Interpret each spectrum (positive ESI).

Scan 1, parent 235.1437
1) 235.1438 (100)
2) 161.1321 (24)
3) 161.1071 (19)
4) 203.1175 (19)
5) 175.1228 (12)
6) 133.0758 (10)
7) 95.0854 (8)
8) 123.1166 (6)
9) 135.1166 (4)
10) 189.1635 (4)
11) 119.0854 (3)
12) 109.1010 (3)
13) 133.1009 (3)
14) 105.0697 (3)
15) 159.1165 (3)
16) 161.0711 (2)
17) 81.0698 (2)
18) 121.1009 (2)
Best ion formula, uncertain: C13H19N2O2+. Eluted at 216 s.
Annotated peaks: 81.0698 C6H9+ loss of C7H10N2O2; 95.0854 C7H11+ loss of C6H8N2O2; 105.0697 C8H9+ loss of C5H10N2O2; 109.1010 C8H13+ loss of C5H6N2O2; 119.0854 C9H11+ loss of C4H8N2O2; 121.1009 C9H13+ loss of C4H6N2O2; 123.1166 C9H15+ loss of C4H4N2O2; 133.0758 C8H9N2+ loss of C5H10O2; 133.1009 C10H13+ loss of C3H6N2O2; 135.1166 C10H15+ loss of C3H4N2O2; 159.1165 C12H15+ loss of CH4N2O2; 161.0711 C9H9N2O+ loss of C4H10O; 161.1071 C10H13N2+ loss of C3H6O2; 161.1321 C12H17+ loss of CH2N2O2; 175.1228 C11H15N2+ loss of C2H4O2; 203.1175 C12H15N2O+ loss of CH4O; 235.1438 C13H19N2O2+ (precursor)

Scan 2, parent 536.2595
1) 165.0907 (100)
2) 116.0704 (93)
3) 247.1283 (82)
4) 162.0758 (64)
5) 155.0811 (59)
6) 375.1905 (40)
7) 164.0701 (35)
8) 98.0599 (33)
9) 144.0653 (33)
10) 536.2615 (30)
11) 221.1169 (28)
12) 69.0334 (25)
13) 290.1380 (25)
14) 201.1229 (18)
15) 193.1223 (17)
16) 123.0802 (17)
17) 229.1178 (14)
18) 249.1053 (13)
Small ions: 162.0758 C6H12NO4+, 155.0811 C7H11N2O2+, 144.0653 C6H10NO3+, 123.0802 C8H11O+, 116.0704 C5H10NO2+, 98.0599 C5H8NO+, 69.0334 C4H5O+. Candidate ion formulas, none certain: C26H38N3O9+ (97% of fragment height). Eluted at 218 s.

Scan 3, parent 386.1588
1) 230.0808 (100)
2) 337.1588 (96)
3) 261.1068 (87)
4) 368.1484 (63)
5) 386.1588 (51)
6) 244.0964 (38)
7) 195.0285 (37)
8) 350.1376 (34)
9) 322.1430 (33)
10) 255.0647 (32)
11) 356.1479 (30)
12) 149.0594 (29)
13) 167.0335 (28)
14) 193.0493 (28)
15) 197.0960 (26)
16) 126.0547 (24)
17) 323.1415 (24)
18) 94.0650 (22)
C21H24NO6+; most likely C21H23NO6 as [M+H]+. No structure assigned. Eluted at 225 s.
Annotated peaks: 94.0650 C6H8N+; 126.0547 C6H8NO2+; 149.0594 C9H9O2+; 167.0335 C8H7O4+; 193.0493 C10H9O4+ loss of C11H15NO2; 195.0285 C9H7O5+ loss of C12H17NO; 197.0960 C14H13O+ loss of C7H11NO5; 230.0808 C13H12NO3+ loss of C8H12O3; 244.0964 C14H14NO3+ loss of C7H10O3; 255.0647 C15H11O4+ loss of C6H13NO2; 322.1430 C20H20NO3+ loss of CH2O2 + H2O; 350.1376 C21H20NO4+ loss of 2 H2O; 356.1479 C20H22NO5+ loss of CH2O; 368.1484 C21H22NO5+ loss of H2O; 386.1588 C21H24NO6+ (precursor)

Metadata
Source: Alternaria
Mass spectrometer: Q Exactive
Material: fungal culture extract
Time: 3 weeks
Method: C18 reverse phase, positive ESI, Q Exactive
Extract: ethyl acetate
Study: Chemical and Genetic Fungal Diversity
Repository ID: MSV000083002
